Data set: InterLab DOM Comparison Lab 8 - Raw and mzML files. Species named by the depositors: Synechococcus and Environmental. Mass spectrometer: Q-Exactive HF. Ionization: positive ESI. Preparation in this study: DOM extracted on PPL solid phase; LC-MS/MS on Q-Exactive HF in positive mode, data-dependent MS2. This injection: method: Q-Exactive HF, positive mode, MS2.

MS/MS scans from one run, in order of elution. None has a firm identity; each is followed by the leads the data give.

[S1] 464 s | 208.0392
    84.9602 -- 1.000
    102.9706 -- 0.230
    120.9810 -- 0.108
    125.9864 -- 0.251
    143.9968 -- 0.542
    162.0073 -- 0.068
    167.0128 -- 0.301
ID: Probably not a sample metabolite as such: calcium adduct ion, CaC7H10N3O2+.

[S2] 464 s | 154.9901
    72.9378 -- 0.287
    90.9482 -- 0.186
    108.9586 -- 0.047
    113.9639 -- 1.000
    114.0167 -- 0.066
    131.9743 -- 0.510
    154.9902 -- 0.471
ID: Reads as inorganic or metal-containing ion.

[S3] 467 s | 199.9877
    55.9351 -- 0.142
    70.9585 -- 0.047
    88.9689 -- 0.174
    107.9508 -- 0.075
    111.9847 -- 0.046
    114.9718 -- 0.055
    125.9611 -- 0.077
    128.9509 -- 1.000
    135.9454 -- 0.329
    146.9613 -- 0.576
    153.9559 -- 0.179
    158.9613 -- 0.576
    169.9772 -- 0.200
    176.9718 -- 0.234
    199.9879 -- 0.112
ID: Reads as inorganic or metal-containing ion.

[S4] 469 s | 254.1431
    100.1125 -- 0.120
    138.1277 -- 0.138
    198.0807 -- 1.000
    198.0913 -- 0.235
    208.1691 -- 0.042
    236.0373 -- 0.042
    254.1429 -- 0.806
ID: Likely Irgarol, CSc1nc(NC2CC2)nc(NC(C)(C)C)n1 (C11H19N5S, [M+H]+). Likely class: Triazines.
Annotated peaks: 100.1125: C6H14N+; 138.1277: C9H16N+; 198.0807: C7H12N5S+ (piece *Nc1nc(NC2CC2)nc(SC)n1); 254.1429: C11H20N5S+ precursor
Chance of each structure for C11H19N5S [M+H]+: Irgarol, CSc1nc(NC2CC2)nc(NC(C)(C)C)n1 (88%); something else (12%)

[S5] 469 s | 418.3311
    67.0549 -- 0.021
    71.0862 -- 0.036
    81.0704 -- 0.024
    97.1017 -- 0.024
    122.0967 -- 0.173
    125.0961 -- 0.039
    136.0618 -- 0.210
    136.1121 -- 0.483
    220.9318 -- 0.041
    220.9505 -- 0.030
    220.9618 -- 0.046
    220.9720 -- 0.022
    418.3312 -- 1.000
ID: Unassigned.

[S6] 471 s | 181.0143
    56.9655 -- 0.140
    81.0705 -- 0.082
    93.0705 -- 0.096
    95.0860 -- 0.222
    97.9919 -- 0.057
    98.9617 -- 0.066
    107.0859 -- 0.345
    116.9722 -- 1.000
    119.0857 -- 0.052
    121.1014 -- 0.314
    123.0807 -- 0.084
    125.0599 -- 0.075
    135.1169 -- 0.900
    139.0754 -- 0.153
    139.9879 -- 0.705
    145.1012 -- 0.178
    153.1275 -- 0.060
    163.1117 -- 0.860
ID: Reads as inorganic or metal-containing ion. This scan alone may not settle the call.

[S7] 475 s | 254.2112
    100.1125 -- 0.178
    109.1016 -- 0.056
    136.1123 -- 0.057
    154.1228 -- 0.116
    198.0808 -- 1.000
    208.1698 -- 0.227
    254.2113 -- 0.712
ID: Ion formula probably C15H28NO2+.

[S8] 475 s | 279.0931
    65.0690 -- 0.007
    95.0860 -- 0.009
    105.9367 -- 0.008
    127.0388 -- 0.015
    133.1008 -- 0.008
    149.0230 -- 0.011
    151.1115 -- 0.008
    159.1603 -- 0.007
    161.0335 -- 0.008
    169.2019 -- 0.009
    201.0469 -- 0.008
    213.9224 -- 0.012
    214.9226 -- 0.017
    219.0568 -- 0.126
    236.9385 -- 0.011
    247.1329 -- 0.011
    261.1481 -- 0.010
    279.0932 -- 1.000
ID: Ion formula probably C18H16OP+. The call may need more than this one scan.

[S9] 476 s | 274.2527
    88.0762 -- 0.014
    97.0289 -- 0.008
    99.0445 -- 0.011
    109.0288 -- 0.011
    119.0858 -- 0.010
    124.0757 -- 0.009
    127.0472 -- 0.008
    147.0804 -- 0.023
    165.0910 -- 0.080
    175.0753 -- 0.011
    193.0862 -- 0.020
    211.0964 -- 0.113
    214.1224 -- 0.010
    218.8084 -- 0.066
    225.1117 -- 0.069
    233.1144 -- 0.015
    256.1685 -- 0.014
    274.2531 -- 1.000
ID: Unknown.

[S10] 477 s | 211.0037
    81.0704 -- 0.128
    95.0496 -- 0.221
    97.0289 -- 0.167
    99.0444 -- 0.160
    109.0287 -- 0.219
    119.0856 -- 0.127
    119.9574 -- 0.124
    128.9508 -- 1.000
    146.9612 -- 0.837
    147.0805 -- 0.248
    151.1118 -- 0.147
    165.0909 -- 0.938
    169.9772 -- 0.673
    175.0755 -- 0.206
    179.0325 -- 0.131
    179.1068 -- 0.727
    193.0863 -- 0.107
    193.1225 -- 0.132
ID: Probably not a sample metabolite as such: iron adduct ion, FeC6H9N3O2+.

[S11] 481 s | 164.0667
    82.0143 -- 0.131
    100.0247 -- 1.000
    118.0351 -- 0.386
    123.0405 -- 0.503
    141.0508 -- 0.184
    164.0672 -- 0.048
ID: Probably not a sample metabolite as such: magnesium adduct ion, MgC6H10N3O+.

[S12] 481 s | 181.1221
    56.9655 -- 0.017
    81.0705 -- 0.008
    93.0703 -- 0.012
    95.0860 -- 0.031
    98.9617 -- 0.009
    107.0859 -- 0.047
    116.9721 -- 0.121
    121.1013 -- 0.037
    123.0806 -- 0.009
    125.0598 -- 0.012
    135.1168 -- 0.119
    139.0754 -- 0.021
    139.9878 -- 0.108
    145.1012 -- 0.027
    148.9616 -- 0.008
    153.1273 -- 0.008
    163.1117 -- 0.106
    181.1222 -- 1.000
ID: Tentatively Dihydroactinidiolide, CC1(C)CCCC2(C)OC(=O)C=C12 (C11H16O2, [M+H]+).
Annotated peaks: 81.0705: C6H9+; 93.0703: C7H9+ loss of C4H8O2; 95.0860: C7H11+ loss of C4H6O2; 107.0859: C8H11+ loss of C3H6O2; 121.1013: C9H13+ loss of C2H4O2; 123.0806: C8H11O+ loss of C3H6O; 125.0598: C7H9O2+ loss of C4H8; 135.1168: C10H15+ loss of CH2O2; 139.0754: C8H11O2+ loss of C3H6; 145.1012: C11H13+ loss of 2 H2O; 153.1273: C10H17O+ loss of CO; 163.1117: C11H15O+ loss of H2O; 181.1222: C11H17O2+ precursor
Chance of each structure for C11H16O2 [M+H]+: Dihydroactinidiolide, CC1(C)CCCC2(C)OC(=O)C=C12 (56%); something else (44%)

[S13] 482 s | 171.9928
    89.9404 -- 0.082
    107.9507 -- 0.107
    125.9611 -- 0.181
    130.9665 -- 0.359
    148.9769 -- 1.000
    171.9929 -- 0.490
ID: Reads as inorganic or metal-containing ion.

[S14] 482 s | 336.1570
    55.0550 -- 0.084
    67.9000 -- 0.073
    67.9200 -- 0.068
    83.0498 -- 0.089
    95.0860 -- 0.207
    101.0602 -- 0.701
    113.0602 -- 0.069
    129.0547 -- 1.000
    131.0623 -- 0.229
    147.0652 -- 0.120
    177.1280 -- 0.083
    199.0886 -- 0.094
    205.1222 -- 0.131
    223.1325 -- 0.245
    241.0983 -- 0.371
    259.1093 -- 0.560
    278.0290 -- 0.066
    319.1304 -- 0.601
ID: C15H27ClNO5+; most likely C15H23ClO5 as [M+NH4]+. No structure assigned.
Annotated peaks: 55.0550: C4H7+; 83.0498: C5H7O+; 95.0860: C7H11+; 101.0602: C5H9O2+; 113.0602: C6H9O2+; 129.0547: C6H9O3+; 131.0623: C7H12Cl+; 147.0652: C6H11O4+; 177.1280: C12H17O+; 199.0886: C11H16ClO+; 205.1222: C13H17O2+; 223.1325: C13H19O3+; 259.1093: C13H20ClO3+ loss of C2H7NO2; 319.1304: C15H24ClO5+ loss of NH3

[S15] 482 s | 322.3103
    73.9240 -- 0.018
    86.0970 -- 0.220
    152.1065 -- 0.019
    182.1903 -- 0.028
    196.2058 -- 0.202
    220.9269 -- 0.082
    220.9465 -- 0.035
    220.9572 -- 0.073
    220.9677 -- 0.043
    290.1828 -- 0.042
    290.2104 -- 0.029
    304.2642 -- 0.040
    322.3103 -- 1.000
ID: Ion formula probably C21H40NO+. This scan alone may not settle the call.
Annotated peaks: 86.0970: C5H12N+; 152.1065: C9H14NO+; 182.1903: C12H24N+; 196.2058: C13H26N+; 322.3103: C21H40NO+ precursor
